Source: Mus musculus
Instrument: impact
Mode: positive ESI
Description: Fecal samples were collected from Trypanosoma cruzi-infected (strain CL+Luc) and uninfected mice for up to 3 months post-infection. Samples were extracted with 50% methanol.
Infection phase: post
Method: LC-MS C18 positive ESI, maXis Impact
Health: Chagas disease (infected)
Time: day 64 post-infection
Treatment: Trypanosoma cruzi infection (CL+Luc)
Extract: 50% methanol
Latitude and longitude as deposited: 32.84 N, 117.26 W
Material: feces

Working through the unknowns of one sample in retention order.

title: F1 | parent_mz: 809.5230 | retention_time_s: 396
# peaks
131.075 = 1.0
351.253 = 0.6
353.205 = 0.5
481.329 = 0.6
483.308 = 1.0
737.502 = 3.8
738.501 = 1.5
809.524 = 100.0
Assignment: Tentative composition C39H78NaO15+. This ion alone may not settle the call.

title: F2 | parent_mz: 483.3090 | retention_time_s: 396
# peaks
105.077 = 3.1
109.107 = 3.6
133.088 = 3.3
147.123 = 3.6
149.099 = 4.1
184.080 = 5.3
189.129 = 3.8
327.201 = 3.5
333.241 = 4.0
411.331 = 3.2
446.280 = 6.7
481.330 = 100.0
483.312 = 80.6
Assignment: Tentative composition C28H44NaO5+. This ion alone may not settle the call.

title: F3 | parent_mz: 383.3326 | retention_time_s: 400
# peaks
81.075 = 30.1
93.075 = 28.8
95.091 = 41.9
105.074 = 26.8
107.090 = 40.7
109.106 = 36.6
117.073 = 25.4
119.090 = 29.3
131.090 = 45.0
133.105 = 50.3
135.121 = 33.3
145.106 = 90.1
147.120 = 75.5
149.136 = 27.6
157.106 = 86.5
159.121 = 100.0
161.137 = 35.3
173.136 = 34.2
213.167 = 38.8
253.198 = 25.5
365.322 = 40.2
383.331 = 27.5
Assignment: The ion is C27H43O+. Some main peaks are unassigned, so the spectrum may be mixed.

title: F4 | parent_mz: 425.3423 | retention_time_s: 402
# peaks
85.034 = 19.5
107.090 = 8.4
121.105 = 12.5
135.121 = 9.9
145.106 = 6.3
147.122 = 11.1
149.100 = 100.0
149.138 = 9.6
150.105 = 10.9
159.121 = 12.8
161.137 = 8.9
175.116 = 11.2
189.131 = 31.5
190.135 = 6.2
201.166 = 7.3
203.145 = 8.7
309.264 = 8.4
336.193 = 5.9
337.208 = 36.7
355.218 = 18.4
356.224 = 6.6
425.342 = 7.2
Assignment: Tentative composition C29H45O2+. Some main peaks are unassigned, so the spectrum may be mixed.

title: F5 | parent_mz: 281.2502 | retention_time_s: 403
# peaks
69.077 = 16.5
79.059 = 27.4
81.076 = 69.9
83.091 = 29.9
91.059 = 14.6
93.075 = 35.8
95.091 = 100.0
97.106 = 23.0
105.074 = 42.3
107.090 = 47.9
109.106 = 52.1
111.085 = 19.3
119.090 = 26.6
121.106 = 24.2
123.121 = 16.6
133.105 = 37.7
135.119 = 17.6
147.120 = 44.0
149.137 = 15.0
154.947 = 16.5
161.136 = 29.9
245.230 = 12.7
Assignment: Tentative composition C18H33O2+. This scan alone may not settle the call. Some main peaks are unassigned, so the spectrum may be mixed.

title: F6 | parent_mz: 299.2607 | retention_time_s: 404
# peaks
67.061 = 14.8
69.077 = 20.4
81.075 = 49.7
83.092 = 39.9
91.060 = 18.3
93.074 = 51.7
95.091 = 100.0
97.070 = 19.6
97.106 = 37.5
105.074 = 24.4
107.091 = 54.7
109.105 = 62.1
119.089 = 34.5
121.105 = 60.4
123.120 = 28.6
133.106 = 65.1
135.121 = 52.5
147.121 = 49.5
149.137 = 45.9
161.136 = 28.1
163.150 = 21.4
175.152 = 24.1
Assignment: The ion is C18H35O3+. This scan alone may not settle the call. Some main peaks are unassigned, so the spectrum may be mixed.

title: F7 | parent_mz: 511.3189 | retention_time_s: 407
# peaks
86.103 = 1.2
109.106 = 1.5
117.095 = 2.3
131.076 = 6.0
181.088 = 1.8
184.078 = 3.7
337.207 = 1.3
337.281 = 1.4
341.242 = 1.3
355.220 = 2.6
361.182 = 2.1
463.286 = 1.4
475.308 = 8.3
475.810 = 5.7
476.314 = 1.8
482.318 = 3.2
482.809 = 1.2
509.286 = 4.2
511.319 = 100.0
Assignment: Tentative composition C26H49NaO6P+. This ion alone may not settle the call.

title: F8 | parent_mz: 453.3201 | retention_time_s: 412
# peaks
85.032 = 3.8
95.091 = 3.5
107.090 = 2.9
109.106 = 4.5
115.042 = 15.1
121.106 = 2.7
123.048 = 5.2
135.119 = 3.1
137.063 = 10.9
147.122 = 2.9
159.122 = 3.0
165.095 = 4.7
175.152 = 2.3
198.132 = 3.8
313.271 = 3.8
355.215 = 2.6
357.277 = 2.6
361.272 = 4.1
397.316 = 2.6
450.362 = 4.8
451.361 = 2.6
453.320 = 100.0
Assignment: The ion is C24H46NaO6+. This scan alone may not settle the call.

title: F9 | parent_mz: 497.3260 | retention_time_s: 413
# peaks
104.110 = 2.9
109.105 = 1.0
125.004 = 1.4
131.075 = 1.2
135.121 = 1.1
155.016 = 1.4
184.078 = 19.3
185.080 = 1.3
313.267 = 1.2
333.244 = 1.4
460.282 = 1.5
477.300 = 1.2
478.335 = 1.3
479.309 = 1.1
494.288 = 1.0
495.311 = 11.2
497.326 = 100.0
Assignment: Tentative composition C29H46NaO5+. This scan alone may not settle the call.

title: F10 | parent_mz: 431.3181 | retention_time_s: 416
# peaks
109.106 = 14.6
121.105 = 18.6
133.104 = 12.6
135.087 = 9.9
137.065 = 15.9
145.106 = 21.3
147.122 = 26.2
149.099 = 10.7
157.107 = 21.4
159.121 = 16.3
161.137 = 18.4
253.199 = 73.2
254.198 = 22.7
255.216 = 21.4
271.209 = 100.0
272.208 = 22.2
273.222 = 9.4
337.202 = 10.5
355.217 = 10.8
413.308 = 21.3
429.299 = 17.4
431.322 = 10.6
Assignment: The ion is C27H43O4+. This scan alone may not settle the call. Some main peaks are unassigned, so the spectrum may be mixed.

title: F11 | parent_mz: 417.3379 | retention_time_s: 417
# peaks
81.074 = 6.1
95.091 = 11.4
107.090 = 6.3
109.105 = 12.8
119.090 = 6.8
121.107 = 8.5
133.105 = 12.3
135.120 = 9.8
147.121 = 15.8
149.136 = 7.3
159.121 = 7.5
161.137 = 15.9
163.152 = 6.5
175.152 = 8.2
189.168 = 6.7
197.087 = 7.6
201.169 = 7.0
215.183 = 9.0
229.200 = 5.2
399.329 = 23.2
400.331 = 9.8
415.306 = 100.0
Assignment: The ion is C27H45O3+. Some main peaks are unassigned, so the spectrum may be mixed.

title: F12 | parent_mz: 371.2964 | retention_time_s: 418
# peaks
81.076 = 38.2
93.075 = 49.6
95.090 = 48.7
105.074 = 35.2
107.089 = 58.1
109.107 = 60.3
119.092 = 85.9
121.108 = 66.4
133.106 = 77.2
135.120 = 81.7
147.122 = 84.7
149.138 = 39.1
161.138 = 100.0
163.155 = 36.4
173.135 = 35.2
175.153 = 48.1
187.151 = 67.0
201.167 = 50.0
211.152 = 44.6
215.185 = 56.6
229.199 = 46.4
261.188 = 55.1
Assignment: Tentative composition C25H39O2+. This scan alone may not settle the call. Some main peaks are unassigned, so the spectrum may be mixed.

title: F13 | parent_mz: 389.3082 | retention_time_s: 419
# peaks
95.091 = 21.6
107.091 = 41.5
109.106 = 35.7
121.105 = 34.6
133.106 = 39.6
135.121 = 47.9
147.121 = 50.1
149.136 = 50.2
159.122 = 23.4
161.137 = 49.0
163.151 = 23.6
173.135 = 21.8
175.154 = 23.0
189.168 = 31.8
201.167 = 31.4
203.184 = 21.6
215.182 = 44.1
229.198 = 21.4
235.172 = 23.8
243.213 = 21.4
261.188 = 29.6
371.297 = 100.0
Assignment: The ion is C25H41O3+. This scan alone may not settle the call. Some main peaks are unassigned, so the spectrum may be mixed.

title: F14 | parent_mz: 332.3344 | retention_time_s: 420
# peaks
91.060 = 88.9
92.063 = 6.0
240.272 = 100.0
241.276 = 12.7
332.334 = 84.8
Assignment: The ion is C23H42N+. This scan alone may not settle the call. Some main peaks are unassigned, so the spectrum may be mixed.

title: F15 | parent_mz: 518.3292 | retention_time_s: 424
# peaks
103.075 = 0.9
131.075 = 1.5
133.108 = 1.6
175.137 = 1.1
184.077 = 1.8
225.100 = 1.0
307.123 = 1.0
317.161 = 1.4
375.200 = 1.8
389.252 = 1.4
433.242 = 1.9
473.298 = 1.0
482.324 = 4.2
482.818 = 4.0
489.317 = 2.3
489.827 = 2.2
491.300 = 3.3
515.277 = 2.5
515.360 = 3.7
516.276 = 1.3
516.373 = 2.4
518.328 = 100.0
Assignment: Tentative composition C26H49NO7P+. This scan alone may not settle the call.

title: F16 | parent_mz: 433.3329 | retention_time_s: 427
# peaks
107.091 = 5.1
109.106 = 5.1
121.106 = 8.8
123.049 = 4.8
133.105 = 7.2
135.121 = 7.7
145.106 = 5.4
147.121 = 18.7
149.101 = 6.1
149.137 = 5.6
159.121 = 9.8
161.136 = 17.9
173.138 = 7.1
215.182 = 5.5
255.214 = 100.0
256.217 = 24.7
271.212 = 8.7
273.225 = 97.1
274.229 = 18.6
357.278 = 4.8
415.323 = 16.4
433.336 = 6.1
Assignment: Tentative composition C27H45O4+. This scan alone may not settle the call.

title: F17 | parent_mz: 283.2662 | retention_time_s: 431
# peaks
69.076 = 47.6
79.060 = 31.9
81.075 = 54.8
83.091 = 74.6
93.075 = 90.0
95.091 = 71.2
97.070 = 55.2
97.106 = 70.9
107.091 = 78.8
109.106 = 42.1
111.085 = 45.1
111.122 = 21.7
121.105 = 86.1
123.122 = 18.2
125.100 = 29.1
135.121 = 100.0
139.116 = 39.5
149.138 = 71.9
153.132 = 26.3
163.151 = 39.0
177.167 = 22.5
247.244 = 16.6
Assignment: Tentative composition C18H35O2+. This scan alone may not settle the call. Some main peaks are unassigned, so the spectrum may be mixed.

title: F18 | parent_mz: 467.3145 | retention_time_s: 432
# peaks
149.099 = 2.1
151.081 = 3.6
152.084 = 1.3
173.062 = 0.8 [C11H9O2+]
191.106 = 0.5
193.124 = 0.6
194.130 = 1.0
233.140 = 0.5
261.184 = 0.6
317.248 = 16.4
318.248 = 2.0
339.227 = 1.8
357.241 = 0.7 [C21H34NaO3+]
429.303 = 0.7
447.295 = 0.5
464.308 = 0.6
465.302 = 2.6
467.314 = 100.0 [C28H44NaO4+ (precursor)]
Assignment: Tentative composition C28H44NaO4+. This scan alone may not settle the call.

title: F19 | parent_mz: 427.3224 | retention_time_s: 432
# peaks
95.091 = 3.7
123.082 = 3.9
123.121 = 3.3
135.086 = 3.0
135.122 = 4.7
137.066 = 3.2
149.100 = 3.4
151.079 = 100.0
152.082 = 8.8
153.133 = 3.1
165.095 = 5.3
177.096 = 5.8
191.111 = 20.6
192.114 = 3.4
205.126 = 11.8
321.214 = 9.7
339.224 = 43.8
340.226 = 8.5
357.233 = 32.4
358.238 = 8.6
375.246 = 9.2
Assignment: Ion C28H43O3+, likely [M+H]+ of C28H42O3; structure open. Some main peaks are unassigned, so the spectrum may be mixed.

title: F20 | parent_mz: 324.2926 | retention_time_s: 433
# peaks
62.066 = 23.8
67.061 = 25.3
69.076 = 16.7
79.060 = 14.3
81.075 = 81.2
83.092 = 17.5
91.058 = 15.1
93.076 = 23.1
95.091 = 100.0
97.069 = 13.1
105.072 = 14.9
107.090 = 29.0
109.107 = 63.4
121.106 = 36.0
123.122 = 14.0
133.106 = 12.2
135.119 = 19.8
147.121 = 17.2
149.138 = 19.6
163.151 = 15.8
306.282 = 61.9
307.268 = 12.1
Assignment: Tentative composition C20H38NO2+. This scan alone may not settle the call. Some main peaks are unassigned, so the spectrum may be mixed.

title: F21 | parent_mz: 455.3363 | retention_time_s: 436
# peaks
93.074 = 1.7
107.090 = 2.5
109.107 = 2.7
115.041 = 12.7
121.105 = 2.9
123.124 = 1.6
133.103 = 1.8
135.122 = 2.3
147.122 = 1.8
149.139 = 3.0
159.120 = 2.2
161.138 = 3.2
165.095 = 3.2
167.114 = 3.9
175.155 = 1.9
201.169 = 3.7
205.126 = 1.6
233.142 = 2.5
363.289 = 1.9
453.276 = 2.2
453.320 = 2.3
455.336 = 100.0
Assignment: Tentative composition C24H48NaO6+. This scan alone may not settle the call.

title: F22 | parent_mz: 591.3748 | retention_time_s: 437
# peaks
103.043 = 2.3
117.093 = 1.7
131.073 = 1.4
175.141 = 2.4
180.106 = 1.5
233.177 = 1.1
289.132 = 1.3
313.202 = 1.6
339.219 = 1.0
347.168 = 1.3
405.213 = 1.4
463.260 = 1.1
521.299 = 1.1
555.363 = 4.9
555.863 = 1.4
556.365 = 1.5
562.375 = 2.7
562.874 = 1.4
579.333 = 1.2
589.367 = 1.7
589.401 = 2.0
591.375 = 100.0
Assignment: No formula scored well. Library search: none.
